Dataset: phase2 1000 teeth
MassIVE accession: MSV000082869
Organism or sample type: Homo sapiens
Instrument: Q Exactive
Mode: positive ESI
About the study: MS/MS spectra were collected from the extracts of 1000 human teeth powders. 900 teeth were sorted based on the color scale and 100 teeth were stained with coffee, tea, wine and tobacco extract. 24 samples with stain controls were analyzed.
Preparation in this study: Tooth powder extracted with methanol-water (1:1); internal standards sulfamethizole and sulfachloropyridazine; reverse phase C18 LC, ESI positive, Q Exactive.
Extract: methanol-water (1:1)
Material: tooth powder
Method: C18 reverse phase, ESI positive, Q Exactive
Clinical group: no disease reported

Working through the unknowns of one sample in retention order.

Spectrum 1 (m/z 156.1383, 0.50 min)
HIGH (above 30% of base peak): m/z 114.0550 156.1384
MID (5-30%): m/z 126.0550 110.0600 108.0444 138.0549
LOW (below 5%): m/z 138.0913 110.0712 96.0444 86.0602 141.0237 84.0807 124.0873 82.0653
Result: Ion formula C9H18NO+; adduct and structure open. A better scan would help confirm this. Some main peaks are unassigned, so the spectrum may be mixed.

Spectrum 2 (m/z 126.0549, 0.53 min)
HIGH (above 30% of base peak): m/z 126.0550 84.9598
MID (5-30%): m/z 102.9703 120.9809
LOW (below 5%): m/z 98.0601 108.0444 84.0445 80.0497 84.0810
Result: Ion formula C6H8NO2+; adduct and structure open.

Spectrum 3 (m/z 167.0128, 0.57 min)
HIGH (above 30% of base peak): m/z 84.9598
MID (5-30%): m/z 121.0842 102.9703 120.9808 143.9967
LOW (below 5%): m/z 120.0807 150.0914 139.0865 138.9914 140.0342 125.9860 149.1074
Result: Likely calcium adduct ion: CaC5H7N2O2+. A better scan would help confirm this.
